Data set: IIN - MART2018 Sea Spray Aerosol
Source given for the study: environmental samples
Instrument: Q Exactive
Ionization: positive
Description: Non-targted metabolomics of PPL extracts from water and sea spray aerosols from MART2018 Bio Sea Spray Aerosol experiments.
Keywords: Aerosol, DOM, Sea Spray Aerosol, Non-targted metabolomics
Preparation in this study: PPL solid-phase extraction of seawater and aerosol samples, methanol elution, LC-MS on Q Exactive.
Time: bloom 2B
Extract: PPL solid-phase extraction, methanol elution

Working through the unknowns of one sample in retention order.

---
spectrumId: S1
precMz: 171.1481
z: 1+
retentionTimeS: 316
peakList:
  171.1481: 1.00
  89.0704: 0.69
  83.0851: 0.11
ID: Ion C9H19N2O+, likely [M+H]+ of C9H18N2O; structure open. Confidence 0.93.
Assigned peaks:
- 83.0851 C6H11+ (loss of C3H8N2O)
- 89.0704 C3H9N2O+ (loss of C6H10)
- 171.1481 precursor
Chance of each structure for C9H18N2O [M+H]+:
- 2-amino-N-cyclohexylpropanamide, CC(N)C(=O)NC1CCCCC1: 8%
- 2-(methylamino)-N-(1-methylcyclopentyl)acetamide, CNCC(=O)NC1(C)CCCC1: 4%
- 1-Cyclohexyl-3-ethylurea, CCNC(=O)NC1CCCCC1: 4%
- not listed: 84%

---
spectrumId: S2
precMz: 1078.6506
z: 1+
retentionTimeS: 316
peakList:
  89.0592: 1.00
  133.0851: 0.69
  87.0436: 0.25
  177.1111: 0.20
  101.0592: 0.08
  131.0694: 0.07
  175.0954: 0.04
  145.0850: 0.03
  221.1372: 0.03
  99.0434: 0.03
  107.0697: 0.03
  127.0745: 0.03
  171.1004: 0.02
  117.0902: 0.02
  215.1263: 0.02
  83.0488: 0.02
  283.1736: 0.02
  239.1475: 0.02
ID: Best ion formula, uncertain: C47H100NO25+. Confidence 0.61.
Assigned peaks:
- 87.0436 C4H7O2+
- 89.0592 C4H9O2+
- 101.0592 C5H9O2+
- 131.0694 C6H11O3+
- 133.0851 C6H13O3+
- 175.0954 C8H15O4+
- 177.1111 C8H17O4+
Chance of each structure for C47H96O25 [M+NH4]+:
- OCCOCCOCCOCCOCCOCCOCCOCCOCCOCCOCCOCCOCCOCCOCCOCCOCCOCCOCCOCCOCCOCCOCC(O)CO (in silico): 7%
- COC(O)COCCOCCOCCOCCOCCOCCOCCOCCOCCOCCOCCOCCOCCOCCOCCOCCOCCOCCOCCOCCOCCOCCO: 5%
- not listed: 88%

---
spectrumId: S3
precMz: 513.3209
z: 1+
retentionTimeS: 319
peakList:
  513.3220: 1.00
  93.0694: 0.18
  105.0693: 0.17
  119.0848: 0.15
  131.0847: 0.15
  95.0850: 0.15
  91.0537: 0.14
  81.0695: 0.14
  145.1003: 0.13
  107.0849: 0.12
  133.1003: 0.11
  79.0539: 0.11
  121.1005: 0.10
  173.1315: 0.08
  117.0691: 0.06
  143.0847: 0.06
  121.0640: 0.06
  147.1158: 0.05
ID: By mass alone: 173.1315 C13H17+, 147.1158 C11H15+, 145.1003 C11H13+, 143.0847 C11H11+, 133.1003 C10H13+, 131.0847 C10H11+, 121.1005 C9H13+, 121.0640 C8H9O+, 119.0848 C9H11+, 117.0691 C9H9+, 107.0849 C8H11+, 105.0693 C8H9+, 95.0850 C7H11+, 93.0694 C7H9+, 91.0537 C7H7+, 81.0695 C6H9+, 79.0539 C6H7+. Formula: undetermined. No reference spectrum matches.

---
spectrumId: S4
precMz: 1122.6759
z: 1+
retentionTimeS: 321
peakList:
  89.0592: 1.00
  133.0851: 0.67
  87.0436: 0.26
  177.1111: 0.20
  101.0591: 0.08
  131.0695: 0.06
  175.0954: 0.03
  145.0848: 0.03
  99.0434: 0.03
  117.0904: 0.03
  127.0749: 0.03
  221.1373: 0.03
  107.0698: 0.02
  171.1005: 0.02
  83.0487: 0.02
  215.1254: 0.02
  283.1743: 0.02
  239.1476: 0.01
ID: By mass alone: 133.0851 C6H13O3+, 131.0695 C6H11O3+, 101.0591 C5H9O2+, 89.0592 C4H9O2+, 87.0436 C4H7O2+. Formula: undetermined. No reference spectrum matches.

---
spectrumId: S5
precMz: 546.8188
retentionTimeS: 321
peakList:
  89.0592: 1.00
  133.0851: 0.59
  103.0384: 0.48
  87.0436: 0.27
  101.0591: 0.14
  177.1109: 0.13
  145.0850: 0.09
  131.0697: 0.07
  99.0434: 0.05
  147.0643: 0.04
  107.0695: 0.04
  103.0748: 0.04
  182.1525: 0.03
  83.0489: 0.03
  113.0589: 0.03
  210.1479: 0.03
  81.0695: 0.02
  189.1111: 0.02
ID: By mass alone: 145.0850 C7H13O3+, 133.0851 C6H13O3+, 131.0697 C6H11O3+, 103.0384 C4H7O3+, 101.0591 C5H9O2+, 89.0592 C4H9O2+, 87.0436 C4H7O2+. Formula: undetermined. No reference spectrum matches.

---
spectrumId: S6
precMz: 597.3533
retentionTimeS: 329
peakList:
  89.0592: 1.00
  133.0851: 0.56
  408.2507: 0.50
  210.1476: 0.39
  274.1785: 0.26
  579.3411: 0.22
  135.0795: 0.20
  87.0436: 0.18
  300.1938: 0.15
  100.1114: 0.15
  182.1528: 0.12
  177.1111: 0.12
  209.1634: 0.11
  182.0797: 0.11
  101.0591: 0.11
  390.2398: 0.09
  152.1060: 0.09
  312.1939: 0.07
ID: By mass alone: 152.1060 C9H14NO+, 135.0795 C9H11O+, 133.0851 C6H13O3+, 101.0591 C5H9O2+, 100.1114 C6H14N+, 89.0592 C4H9O2+, 87.0436 C4H7O2+. Formula candidates: C31H53N2O7S+, score 0.09. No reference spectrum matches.

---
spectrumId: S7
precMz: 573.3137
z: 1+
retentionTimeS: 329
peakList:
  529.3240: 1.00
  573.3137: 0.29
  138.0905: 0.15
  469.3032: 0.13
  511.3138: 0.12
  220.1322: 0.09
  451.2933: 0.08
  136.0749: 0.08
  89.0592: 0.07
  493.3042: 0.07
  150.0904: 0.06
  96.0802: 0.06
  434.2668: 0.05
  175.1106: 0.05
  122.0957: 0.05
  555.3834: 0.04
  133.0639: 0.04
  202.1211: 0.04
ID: Mass differences fit CO2 to 529.3240. By mass alone: 150.0904 C9H12NO+, 138.0905 C8H12NO+, 136.0749 C8H10NO+, 96.0802 C6H10N+, 89.0592 C4H9O2+. Formula candidates: C31H45N2O8+, score 0.16. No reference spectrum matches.

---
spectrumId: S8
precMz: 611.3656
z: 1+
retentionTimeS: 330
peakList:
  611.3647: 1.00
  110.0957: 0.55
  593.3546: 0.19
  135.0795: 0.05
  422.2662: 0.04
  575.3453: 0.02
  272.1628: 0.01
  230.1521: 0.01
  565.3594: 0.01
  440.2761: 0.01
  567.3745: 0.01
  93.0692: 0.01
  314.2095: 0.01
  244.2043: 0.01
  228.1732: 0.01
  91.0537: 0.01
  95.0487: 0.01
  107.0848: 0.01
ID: Mass differences fit H2O to 593.3546. Formula candidates: C35H51N2O7+, score 0.88. If right, neutral C35H50N2O7, [M+H]+. If C35H51N2O7+: fragments: 593.3546 C35H49N2O6+, 422.2662 C27H36NO3+, 135.0795 C9H11O+, 110.0957 C7H12N+. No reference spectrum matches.

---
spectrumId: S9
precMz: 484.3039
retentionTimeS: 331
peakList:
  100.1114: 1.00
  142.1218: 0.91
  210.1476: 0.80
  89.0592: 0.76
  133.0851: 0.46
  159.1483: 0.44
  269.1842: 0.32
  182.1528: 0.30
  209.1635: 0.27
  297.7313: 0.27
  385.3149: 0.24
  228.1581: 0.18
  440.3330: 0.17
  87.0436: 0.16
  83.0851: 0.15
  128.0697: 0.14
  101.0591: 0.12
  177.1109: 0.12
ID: By mass alone: 159.1483 C8H19N2O+, 142.1218 C8H16NO+, 133.0851 C6H13O3+, 128.0697 C6H10NO2+, 101.0591 C5H9O2+, 100.1114 C6H14N+, 89.0592 C4H9O2+, 87.0436 C4H7O2+, 83.0851 C6H11+. Formula: undetermined. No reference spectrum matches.

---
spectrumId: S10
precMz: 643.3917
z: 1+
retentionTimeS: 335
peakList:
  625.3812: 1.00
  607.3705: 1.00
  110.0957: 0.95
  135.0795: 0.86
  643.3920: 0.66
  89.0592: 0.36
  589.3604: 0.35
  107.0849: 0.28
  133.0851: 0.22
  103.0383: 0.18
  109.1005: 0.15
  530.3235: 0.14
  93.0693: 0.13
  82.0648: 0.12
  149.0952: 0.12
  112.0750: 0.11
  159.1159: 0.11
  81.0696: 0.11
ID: Ion C36H55N2O8+, likely [M+H]+ of C36H54N2O8; structure open. Confidence 0.85.
Assigned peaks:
- 81.0696 C6H9+
- 82.0648 C5H8N+
- 93.0693 C7H9+
- 103.0383 C4H7O3+
- 107.0849 C8H11+
- 109.1005 C8H13+
- 110.0957 C7H12N+
- 112.0750 C6H10NO+
- 135.0795 C9H11O+
- 149.0952 C10H13O+
- 159.1159 C12H15+
- 530.3235 C34H44NO4+ (loss of C2H11NO4)
- 589.3604 C36H49N2O5+ (loss of 3 H2O)
- 607.3705 C36H51N2O6+ (loss of 2 H2O)
- 625.3812 C36H53N2O7+ (loss of H2O)
- 643.3920 precursor

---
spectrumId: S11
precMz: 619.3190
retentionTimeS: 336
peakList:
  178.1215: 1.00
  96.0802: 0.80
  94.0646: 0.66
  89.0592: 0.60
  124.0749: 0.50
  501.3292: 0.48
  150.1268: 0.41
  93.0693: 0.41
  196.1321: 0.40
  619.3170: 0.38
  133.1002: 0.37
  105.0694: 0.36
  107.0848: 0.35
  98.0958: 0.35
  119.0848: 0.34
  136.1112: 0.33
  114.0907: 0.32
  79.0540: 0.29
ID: By mass alone: 150.1268 C10H16N+, 136.1112 C9H14N+, 133.1002 C10H13+, 124.0749 C7H10NO+, 119.0848 C9H11+, 114.0907 C6H12NO+, 107.0848 C8H11+, 105.0694 C8H9+, 98.0958 C6H12N+, 96.0802 C6H10N+, 94.0646 C6H8N+, 93.0693 C7H9+, 89.0592 C4H9O2+, 79.0540 C6H7+. Formula candidates: C32H47N2O10+, score 0.12. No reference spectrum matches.

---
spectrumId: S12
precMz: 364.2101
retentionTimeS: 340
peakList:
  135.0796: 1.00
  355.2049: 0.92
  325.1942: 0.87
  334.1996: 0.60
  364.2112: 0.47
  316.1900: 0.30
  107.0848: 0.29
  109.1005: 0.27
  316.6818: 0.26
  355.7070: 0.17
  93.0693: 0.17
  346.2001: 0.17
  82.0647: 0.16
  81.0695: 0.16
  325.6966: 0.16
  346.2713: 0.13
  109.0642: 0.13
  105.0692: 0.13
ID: Mass differences fit H2O to 346.2001, CH2O to 334.1996. By mass alone: 135.0796 C9H11O+, 109.1005 C8H13+, 109.0642 C7H9O+, 107.0848 C8H11+, 105.0692 C8H9+, 93.0693 C7H9+, 82.0647 C5H8N+, 81.0695 C6H9+. Formula: undetermined. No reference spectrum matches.

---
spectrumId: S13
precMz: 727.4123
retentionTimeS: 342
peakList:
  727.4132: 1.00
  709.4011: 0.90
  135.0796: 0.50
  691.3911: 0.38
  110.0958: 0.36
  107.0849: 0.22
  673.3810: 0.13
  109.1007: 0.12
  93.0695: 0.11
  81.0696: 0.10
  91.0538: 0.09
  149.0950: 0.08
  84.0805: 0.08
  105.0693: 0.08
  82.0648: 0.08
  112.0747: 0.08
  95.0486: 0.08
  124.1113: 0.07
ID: Mass differences fit H2O to 709.4011, 2 H2O to 691.3911, 3 H2O to 673.3810. By mass alone: 149.0950 C10H13O+, 135.0796 C9H11O+, 124.1113 C8H14N+, 112.0747 C6H10NO+, 110.0958 C7H12N+, 109.1007 C8H13+, 107.0849 C8H11+, 105.0693 C8H9+, 95.0486 C6H7O+, 93.0695 C7H9+, 91.0538 C7H7+, 84.0805 C5H10N+, 82.0648 C5H8N+, 81.0696 C6H9+. Formula candidates: C40H59N2O10+, score 0.32. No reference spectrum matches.

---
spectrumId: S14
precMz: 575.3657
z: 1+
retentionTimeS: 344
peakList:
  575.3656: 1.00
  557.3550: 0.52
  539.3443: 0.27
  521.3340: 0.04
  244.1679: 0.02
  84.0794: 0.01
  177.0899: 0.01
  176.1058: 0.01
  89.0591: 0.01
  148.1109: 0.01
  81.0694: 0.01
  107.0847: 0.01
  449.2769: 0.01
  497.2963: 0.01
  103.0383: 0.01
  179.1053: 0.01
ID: Best ion formula, uncertain: C32H51N2O7+. Confidence 0.63.
Assigned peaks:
- 244.1679 C16H22NO+
- 521.3340 C32H45N2O4+ (loss of 3 H2O)
- 539.3443 C32H47N2O5+ (loss of 2 H2O)
- 557.3550 C32H49N2O6+ (loss of H2O)
- 575.3656 precursor

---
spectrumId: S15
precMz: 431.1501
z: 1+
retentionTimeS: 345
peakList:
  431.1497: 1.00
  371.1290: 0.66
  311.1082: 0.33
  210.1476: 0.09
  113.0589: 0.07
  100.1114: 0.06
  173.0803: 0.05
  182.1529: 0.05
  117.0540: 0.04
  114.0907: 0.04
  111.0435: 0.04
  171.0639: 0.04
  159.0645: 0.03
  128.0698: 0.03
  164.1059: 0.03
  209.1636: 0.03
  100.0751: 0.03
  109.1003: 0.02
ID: Ion C17H28NaO11+, likely [M+Na]+ of C17H28O11; structure open. A better scan would help confirm this. Confidence 0.89.
Assigned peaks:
- 111.0435 C6H7O2+
- 113.0589 C6H9O2+
- 117.0540 C5H9O3+
- 159.0645 C7H11O4+
- 171.0639 C8H11O4+
- 173.0803 C8H13O4+
- 311.1082 C13H20NaO7+ (loss of C4H8O4)
- 371.1290 C15H24NaO9+ (loss of C2H4O2)
- 431.1497 precursor
Chance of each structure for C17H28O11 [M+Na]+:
- CC(=O)OCC(COCC(CO)OCC(COC(C)=O)OC(C)=O)OC(C)=O: 16%
- CC(=O)OCC(COCC(O)COCC(COC(C)=O)OC(C)=O)OC(C)=O (in silico): 11%
- CC(=O)OCC(COCC(CO)OC(C)=O)OCC(COC(C)=O)OC(C)=O: 8%
- not listed: 65%

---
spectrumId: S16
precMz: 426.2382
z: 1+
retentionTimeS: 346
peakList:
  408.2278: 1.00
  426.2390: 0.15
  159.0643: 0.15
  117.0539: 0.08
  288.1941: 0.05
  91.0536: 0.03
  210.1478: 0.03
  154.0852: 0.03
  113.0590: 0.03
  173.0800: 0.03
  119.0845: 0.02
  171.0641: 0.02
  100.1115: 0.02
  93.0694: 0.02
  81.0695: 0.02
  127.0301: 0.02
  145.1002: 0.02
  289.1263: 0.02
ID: Ion C23H37ClNO4+, likely [M+H]+ of C23H36ClNO4; structure open. Confidence 0.90.
Assigned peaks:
- 117.0539 C5H9O3+
- 159.0643 C7H11O4+
- 288.1941 C18H26NO2+ (loss of C5H11ClO2)
- 408.2278 C23H35ClNO3+ (loss of H2O)
- 426.2390 precursor
Chance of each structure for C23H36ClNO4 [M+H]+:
- CC(=CCC1CCCC2(CCCC2C(C)C=CC(O)C=C(Cl)CCO)N1)C(=O)O: 47%
- not listed: 53%

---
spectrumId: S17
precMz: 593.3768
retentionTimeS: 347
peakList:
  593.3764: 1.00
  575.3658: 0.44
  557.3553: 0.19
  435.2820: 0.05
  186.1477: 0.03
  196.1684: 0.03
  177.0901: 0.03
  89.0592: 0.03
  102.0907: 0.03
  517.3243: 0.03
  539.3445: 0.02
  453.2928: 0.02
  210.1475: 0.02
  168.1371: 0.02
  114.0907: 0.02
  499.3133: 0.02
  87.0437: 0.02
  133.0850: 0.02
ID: Best ion formula, uncertain: C32H53N2O8+. This ion alone may not settle the call. Confidence 0.55.
Assigned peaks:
- 102.0907 C5H12NO+
- 114.0907 C6H12NO+
- 168.1371 C10H18NO+
- 177.0901 C11H13O2+
- 186.1477 C10H20NO2+
- 196.1684 C12H22NO+
- 210.1475 C12H20NO2+
- 435.2820 C24H39N2O5+ (loss of C8H14O3)
- 453.2928 C24H41N2O6+ (loss of C8H12O2)
- 517.3243 C29H45N2O6+ (loss of C3H8O2)
- 539.3445 C32H47N2O5+ (loss of 3 H2O)
- 557.3553 C32H49N2O6+ (loss of 2 H2O)
- 575.3658 C32H51N2O7+ (loss of H2O)
- 593.3764 precursor

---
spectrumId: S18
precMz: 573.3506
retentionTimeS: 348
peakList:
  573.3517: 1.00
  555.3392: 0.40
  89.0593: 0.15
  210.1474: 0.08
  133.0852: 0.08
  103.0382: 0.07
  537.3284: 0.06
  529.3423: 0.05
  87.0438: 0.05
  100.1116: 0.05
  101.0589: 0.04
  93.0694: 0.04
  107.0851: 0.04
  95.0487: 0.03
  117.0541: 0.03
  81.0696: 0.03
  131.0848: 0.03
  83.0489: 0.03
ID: Mass differences fit H2O to 555.3392. Formula candidates: C32H49N2O7+, score 0.61. If right, neutral C32H48N2O7, [M+H]+. If C32H49N2O7+: assigned ions: 555.3392 C32H47N2O6+, 537.3284 C32H45N2O5+, 210.1474 C12H20NO2+, 131.0848 C10H11+, 117.0541 C5H9O3+, 107.0851 C8H11+, 103.0382 C4H7O3+, 101.0589 C5H9O2+, 100.1116 C6H14N+, 95.0487 C6H7O+, 93.0694 C7H9+, 87.0438 C4H7O2+, 83.0489 C5H7O+, 81.0696 C6H9+. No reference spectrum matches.

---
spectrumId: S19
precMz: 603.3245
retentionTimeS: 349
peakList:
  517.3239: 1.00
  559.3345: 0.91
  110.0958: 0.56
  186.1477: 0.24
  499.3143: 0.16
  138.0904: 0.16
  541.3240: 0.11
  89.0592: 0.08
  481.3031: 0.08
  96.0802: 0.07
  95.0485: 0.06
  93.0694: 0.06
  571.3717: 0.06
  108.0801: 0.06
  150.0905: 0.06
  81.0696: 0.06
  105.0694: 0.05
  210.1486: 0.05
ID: Mass differences fit CO2 to 559.3345, C3H2O3 to 517.3239. By mass alone: 150.0905 C9H12NO+, 138.0904 C8H12NO+, 110.0958 C7H12N+, 108.0801 C7H10N+, 105.0694 C8H9+, 96.0802 C6H10N+, 95.0485 C6H7O+, 93.0694 C7H9+, 89.0592 C4H9O2+, 81.0696 C6H9+. Formula candidates: C32H47N2O9+, score 0.15; C33H51N2O4S2+, score 0.09. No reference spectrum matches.

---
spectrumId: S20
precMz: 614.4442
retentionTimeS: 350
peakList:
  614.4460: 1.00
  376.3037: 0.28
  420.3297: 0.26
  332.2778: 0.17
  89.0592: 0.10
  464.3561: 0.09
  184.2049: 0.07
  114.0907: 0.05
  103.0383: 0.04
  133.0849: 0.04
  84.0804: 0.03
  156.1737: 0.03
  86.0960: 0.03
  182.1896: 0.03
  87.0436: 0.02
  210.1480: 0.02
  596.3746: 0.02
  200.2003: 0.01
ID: Best ion formula, uncertain: C30H64NO11+. Confidence 0.68.
Assigned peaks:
- 84.0804 C5H10N+
- 86.0960 C5H12N+
- 87.0436 C4H7O2+
- 89.0592 C4H9O2+
- 103.0383 C4H7O3+
- 114.0907 C6H12NO+
- 133.0849 C6H13O3+
- 156.1737 C10H22N+
- 182.1896 C12H24N+
- 184.2049 C12H26N+
- 200.2003 C12H26NO+
- 210.1480 C12H20NO2+
- 332.2778 C18H38NO4+
- 376.3037 C20H42NO5+
- 420.3297 C22H46NO6+ (loss of C8H18O5)
- 464.3561 C24H50NO7+ (loss of C6H14O4)
- 614.4460 precursor

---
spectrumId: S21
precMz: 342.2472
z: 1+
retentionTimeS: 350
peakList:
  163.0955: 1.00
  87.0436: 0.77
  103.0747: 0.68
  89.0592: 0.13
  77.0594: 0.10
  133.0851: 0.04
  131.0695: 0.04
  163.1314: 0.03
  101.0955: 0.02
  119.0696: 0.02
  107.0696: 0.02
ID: By mass alone: 103.0747 C5H11O2+, 89.0592 C4H9O2+, 87.0436 C4H7O2+, 77.0594 C3H9O2+. Formula: undetermined. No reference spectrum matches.

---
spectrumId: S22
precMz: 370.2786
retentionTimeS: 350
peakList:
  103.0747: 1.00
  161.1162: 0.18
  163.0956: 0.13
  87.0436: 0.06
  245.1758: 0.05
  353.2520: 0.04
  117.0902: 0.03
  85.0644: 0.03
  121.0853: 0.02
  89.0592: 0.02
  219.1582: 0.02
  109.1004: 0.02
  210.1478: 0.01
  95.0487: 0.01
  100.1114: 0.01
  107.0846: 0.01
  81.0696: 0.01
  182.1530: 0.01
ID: By mass alone: 163.0956 C7H15O4+, 161.1162 C8H17O3+, 103.0747 C5H11O2+, 87.0436 C4H7O2+. Formula: undetermined. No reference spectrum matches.

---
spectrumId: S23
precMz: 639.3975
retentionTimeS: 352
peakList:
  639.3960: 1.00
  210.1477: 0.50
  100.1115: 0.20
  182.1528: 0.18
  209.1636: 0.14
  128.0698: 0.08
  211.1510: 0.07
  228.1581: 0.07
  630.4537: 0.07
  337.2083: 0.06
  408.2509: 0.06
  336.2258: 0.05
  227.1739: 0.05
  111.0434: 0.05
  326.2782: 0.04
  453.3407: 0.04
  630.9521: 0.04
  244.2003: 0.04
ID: By mass alone: 128.0698 C6H10NO2+, 111.0434 C6H7O2+, 100.1115 C6H14N+. Formula: undetermined. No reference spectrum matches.

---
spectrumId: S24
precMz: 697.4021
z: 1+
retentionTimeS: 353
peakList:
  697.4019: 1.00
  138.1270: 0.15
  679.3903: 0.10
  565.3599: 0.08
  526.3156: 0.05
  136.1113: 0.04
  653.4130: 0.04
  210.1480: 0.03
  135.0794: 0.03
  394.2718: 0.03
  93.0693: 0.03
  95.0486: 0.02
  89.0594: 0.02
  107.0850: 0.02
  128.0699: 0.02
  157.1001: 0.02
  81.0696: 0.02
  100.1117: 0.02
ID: Mass differences fit CO2 to 653.4130, C5H8O4 to 565.3599. Formula candidates: C39H57N2O9+, score 0.53. If right, neutral C39H56N2O9, [M+H]+. If C39H57N2O9+: assigned ions: 679.3903 C39H55N2O8+, 653.4130 C38H57N2O7+, 565.3599 C34H49N2O5+, 394.2718 C26H36NO2+, 210.1480 C12H20NO2+, 157.1001 C12H13+, 138.1270 C9H16N+, 136.1113 C9H14N+, 135.0794 C9H11O+, 128.0699 C6H10NO2+, 107.0850 C8H11+, 100.1117 C6H14N+, 95.0486 C6H7O+, 93.0693 C7H9+, 81.0696 C6H9+. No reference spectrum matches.

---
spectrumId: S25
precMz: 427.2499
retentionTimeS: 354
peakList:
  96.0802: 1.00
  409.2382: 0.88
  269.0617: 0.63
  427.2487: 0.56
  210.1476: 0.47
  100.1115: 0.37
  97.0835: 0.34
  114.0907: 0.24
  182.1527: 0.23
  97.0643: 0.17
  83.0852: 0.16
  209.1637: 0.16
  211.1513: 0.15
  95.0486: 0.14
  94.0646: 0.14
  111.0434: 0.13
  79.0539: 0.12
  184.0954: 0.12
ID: Best ion formula, uncertain: C22H36NO7+. What was isolated is the M+1 isotope of that ion. Confidence 0.52.
